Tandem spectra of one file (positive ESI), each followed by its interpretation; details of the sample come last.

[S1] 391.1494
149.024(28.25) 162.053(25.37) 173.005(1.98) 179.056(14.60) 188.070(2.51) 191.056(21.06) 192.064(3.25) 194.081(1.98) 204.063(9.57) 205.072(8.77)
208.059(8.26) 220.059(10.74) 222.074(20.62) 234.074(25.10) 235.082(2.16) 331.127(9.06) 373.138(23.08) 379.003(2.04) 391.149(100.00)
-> Precursor loses H2O to 373.138. Retention time: 1.3 min.

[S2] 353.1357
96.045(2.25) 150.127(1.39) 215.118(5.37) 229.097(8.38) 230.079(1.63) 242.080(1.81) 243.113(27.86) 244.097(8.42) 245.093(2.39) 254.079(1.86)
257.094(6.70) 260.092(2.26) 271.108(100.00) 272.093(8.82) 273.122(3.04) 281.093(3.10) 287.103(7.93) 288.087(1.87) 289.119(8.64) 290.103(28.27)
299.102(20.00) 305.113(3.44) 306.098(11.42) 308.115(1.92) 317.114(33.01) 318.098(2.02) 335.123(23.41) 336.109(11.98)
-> Ion C16H21N2O7+, likely [M+H]+ of C16H20N2O7; structure open. (p = 0.79). Retention time: 1.4 min.
Peak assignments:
  215.118 C13H15N2O+
  229.097 C13H13N2O2+
  243.113 C14H15N2O2+
  244.097 C14H14NO3+
  271.108 C15H15N2O3+ loss of CH6O4
  272.093 C15H14NO4+ loss of CH7NO3
  287.103 C15H15N2O4+ loss of CH6O3
  289.119 C15H17N2O4+ loss of CH2O2 + H2O
  290.103 C15H16NO5+ loss of CH5NO2
  299.102 C16H15N2O4+ loss of 3 H2O
  306.098 C15H16NO6+ loss of CH5NO
  317.114 C16H17N2O5+ loss of 2 H2O
  335.123 C16H19N2O6+ loss of H2O
  336.109 C16H18NO7+ loss of NH3

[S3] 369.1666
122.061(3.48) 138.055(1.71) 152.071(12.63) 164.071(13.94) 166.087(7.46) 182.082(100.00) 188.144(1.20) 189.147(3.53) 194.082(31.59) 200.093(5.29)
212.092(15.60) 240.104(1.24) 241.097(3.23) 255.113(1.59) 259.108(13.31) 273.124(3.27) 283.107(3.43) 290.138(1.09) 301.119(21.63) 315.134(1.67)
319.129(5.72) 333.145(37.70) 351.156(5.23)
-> Tentative formulas, best first: C17H25N2O7+ (97% of fragment height). Top candidate: [M+H]+ of C17H24N2O7. Assuming C17H25N2O7+: assigned ions: 351.156 C17H23N2O6+, 333.145 C17H21N2O5+, 319.129 C16H19N2O5+, 301.119 C16H17N2O4+, 259.108 C14H15N2O3+, 212.092 C10H14NO4+, 200.093 C9H14NO4+, 194.082 C10H12NO3+, 182.082 C9H12NO3+, 166.087 C9H12NO2+, 164.071 C9H10NO2+, 152.071 C8H10NO2+. Precursor loses 2 H2O to 333.145. Retention time: 1.4 min.

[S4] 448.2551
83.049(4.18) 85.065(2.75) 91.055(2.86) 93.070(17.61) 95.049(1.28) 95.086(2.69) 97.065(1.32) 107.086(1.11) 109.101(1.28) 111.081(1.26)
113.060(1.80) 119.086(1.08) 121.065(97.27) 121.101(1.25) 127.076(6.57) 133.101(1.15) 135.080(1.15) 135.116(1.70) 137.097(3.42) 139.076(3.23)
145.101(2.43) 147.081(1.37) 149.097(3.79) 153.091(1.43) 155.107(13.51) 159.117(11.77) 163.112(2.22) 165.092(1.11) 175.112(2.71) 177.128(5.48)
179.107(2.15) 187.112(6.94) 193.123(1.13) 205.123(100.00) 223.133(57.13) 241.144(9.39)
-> Best ion formula, uncertain: C21H38NO9+. (p = 0.60). Retention time: 1.4 min.
Peak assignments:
  83.049 C5H7O+
  93.070 C7H9+
  121.065 C8H9O+
  127.076 C7H11O2+
  155.107 C9H15O2+
  159.117 C12H15+
  177.128 C12H17O+
  187.112 C13H15O+
  205.123 C13H17O2+
  223.133 C13H19O3+
  241.144 C13H21O4+

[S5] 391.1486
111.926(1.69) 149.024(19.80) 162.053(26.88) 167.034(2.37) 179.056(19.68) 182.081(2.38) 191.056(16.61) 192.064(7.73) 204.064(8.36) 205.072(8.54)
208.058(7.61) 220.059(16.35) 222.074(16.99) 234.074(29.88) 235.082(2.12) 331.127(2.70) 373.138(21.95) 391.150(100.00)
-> Precursor loses H2O to 373.138. Retention time: 1.4 min.

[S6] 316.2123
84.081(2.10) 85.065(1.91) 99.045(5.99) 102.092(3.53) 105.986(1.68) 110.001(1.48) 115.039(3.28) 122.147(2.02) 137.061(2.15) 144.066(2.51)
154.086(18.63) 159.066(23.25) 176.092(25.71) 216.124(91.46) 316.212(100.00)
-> Tentatively COC(=O)CCC(=O)OCCN1C(C)(C)CC(O)CC1(C)C (C16H29NO5, [M+H]+). (p = 0.64). Retention time: 1.5 min.
Peak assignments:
  99.045 C5H7O2+
  154.086 C8H12NO2+
  159.066 C7H11O4+
  176.092 C7H14NO4+
  216.124 C10H18NO4+
  316.212 C16H30NO5+ precursor
Ranked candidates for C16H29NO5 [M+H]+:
  COC(=O)CCC(=O)OCCN1C(C)(C)CC(O)CC1(C)C, p=0.64
  C=C(CC(=O)OC)OOCCN1C(C)(C)CC(O)CC1(C)C, p=0.06
  COC(=O)CCC(=O)OCCN1C(C)(C)CCC(O)C1(C)C, p=0.03
  none of these, p=0.27

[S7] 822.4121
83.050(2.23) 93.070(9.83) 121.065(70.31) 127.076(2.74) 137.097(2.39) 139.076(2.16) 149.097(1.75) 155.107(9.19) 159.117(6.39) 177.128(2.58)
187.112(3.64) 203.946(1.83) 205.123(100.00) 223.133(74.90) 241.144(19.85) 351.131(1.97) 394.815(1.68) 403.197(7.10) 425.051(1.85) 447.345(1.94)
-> By mass alone: 159.117 C12H15+, 155.107 C9H15O2+, 121.065 C8H9O+, 93.070 C7H9+. Retention time: 1.5 min.

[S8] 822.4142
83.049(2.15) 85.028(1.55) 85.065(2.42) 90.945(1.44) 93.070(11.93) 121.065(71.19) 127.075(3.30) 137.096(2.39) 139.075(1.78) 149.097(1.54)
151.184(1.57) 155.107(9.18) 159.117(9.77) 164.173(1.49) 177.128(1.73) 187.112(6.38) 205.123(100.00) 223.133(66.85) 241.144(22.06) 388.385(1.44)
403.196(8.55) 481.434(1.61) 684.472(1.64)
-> By mass alone: 159.117 C12H15+, 155.107 C9H15O2+, 121.065 C8H9O+, 93.070 C7H9+. Retention time: 1.5 min.

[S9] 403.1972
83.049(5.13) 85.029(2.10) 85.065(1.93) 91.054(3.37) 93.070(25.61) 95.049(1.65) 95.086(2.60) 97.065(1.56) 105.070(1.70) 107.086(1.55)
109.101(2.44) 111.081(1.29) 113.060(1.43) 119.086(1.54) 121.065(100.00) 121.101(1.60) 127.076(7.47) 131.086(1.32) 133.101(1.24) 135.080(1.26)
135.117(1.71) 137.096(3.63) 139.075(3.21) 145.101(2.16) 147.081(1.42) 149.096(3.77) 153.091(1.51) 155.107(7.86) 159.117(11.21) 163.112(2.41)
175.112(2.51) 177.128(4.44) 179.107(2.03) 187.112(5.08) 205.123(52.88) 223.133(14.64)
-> Ion C19H31O9+, likely [M+H]+ of C19H30O9; structure open. (p = 0.84). Retention time: 1.5 min.
Peak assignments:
  83.049 C5H7O+
  93.070 C7H9+
  121.065 C8H9O+
  127.076 C7H11O2+
  155.107 C9H15O2+
  159.117 C12H15+
  177.128 C12H17O+
  187.112 C13H15O+
  205.123 C13H17O2+
  223.133 C13H19O3+

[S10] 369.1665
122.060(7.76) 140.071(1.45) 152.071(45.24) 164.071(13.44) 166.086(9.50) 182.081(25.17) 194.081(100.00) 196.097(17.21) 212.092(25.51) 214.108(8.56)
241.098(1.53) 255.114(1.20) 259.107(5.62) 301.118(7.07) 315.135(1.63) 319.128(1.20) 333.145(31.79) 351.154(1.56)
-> Best ion formula, uncertain: C17H25N2O7+. This ion alone may not settle the call. (p = 0.53). Retention time: 1.5 min.
Peak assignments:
  122.060 C7H8NO+
  152.071 C8H10NO2+
  164.071 C9H10NO2+
  166.086 C9H12NO2+
  182.081 C9H12NO3+
  194.081 C10H12NO3+
  196.097 C10H14NO3+
  212.092 C10H14NO4+
  214.108 C10H16NO4+
  259.107 C14H15N2O3+
  301.118 C16H17N2O4+ loss of CH8O3
  333.145 C17H21N2O5+ loss of 2 H2O

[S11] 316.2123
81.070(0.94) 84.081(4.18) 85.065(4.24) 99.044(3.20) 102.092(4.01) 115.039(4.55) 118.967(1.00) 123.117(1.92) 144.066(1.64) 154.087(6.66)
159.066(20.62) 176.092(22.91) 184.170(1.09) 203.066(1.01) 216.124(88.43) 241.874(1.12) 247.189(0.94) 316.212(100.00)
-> Tentatively COC(=O)CCC(=O)OCCN1C(C)(C)CC(O)CC1(C)C (C16H29NO5, [M+H]+). (p = 0.66). Retention time: 1.5 min.
Peak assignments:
  84.081 C5H10N+
  85.065 C5H9O+
  102.092 C5H12NO+
  115.039 C5H7O3+
  154.087 C8H12NO2+
  159.066 C7H11O4+
  176.092 C7H14NO4+
  216.124 C10H18NO4+
  316.212 C16H30NO5+ precursor
Ranked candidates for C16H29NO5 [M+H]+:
  COC(=O)CCC(=O)OCCN1C(C)(C)CC(O)CC1(C)C, p=0.66
  C=C(CC(=O)OC)OOCCN1C(C)(C)CC(O)CC1(C)C, p=0.06
  COC(=O)CCC(=O)OCCN1C(C)(C)CCC(O)C1(C)C, p=0.03
  none of these, p=0.25

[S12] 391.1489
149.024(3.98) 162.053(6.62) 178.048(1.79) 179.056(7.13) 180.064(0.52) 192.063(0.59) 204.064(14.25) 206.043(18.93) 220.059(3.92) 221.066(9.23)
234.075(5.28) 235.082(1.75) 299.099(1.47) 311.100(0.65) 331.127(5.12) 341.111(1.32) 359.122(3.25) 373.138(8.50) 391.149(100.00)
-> Precursor loses H2O to 373.138, CH4O to 359.122, C2H4O2 to 331.127. Retention time: 1.6 min.

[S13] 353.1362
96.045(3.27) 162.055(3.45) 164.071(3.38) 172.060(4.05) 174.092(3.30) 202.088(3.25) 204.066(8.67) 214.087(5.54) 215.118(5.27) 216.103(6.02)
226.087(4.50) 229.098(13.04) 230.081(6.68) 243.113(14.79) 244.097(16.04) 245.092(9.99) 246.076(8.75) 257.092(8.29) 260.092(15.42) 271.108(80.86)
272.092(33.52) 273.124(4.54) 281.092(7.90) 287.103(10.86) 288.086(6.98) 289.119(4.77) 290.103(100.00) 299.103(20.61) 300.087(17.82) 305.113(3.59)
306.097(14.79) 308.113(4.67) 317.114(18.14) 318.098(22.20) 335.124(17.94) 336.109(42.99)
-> Ion C16H21N2O7+, likely [M+H]+ of C16H20N2O7; structure open. (p = 0.78). Retention time: 1.6 min.
Peak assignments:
  172.060 C7H10NO4+
  204.066 C11H10NO3+
  214.087 C13H12NO2+
  215.118 C13H15N2O+
  216.103 C13H14NO2+
  226.087 C14H12NO2+
  229.098 C13H13N2O2+
  230.081 C13H12NO3+
  243.113 C14H15N2O2+
  244.097 C14H14NO3+
  245.092 C13H13N2O3+
  246.076 C13H12NO4+
  257.092 C14H13N2O3+ loss of C2H8O4
  260.092 C14H14NO4+ loss of C2H7NO3
  271.108 C15H15N2O3+ loss of CH6O4
  272.092 C15H14NO4+ loss of CH7NO3
  273.124 C15H17N2O3+ loss of CH4O4
  281.092 C16H13N2O3+ loss of H8O4
  287.103 C15H15N2O4+ loss of CH6O3
  288.086 C15H14NO5+ loss of CH7NO2
  289.119 C15H17N2O4+ loss of CH2O2 + H2O
  290.103 C15H16NO5+ loss of CH5NO2
  299.103 C16H15N2O4+ loss of 3 H2O
  300.087 C16H14NO5+ loss of 2 H2O + NH3
  306.097 C15H16NO6+ loss of CH5NO
  308.113 C15H18NO6+ loss of CH3NO
  317.114 C16H17N2O5+ loss of 2 H2O
  318.098 C16H16NO6+ loss of H2O + NH3
  335.124 C16H19N2O6+ loss of H2O
  336.109 C16H18NO7+ loss of NH3

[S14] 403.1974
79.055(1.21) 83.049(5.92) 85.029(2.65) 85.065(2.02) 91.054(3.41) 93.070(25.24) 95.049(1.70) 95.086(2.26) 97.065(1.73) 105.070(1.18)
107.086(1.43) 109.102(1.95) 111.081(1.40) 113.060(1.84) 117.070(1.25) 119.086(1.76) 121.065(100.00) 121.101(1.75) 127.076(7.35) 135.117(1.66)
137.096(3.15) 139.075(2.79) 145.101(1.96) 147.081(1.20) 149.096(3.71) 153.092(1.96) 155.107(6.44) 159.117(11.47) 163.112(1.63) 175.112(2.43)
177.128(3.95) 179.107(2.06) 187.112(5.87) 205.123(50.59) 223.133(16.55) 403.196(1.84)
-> Ion C19H31O9+, likely [M+H]+ of C19H30O9; structure open. (p = 0.84). Retention time: 1.6 min.
Peak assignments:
  83.049 C5H7O+
  93.070 C7H9+
  121.065 C8H9O+
  127.076 C7H11O2+
  155.107 C9H15O2+
  159.117 C12H15+
  187.112 C13H15O+
  205.123 C13H17O2+
  223.133 C13H19O3+
  403.196 C19H31O9+ precursor

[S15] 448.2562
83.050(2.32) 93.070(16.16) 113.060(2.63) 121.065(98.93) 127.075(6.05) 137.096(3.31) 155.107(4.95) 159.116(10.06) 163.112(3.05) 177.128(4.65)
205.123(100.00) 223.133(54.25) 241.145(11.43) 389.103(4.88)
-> Best ion formula, uncertain: C21H38NO9+. (p = 0.60). Retention time: 1.6 min.
Peak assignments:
  93.070 C7H9+
  121.065 C8H9O+
  127.075 C7H11O2+
  155.107 C9H15O2+
  159.116 C12H15+
  177.128 C12H17O+
  205.123 C13H17O2+
  223.133 C13H19O3+
  241.145 C13H21O4+

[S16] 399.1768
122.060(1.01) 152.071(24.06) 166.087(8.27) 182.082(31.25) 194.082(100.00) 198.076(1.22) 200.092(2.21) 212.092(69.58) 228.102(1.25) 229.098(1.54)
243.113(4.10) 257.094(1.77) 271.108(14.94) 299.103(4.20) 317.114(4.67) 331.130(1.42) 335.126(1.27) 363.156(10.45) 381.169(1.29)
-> Best ion formula, uncertain: C18H27N2O8+. (p = 0.84). Retention time: 1.6 min.
Peak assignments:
  152.071 C8H10NO2+
  166.087 C9H12NO2+
  182.082 C9H12NO3+
  194.082 C10H12NO3+
  212.092 C10H14NO4+
  271.108 C15H15N2O3+
  299.103 C16H15N2O4+
  317.114 C16H17N2O5+ loss of C2H10O3
  363.156 C18H23N2O6+ loss of 2 H2O

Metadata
Organism: Cucumis melo (melon)
Mass spectrometer: Q Exactive
Treatment: co-inoculation Pseudomonas chlororaphis 1606 + Bacillus subtilis 3610
Material: leaves
Time: 5 days
Data set: bacterized leaves
Accession: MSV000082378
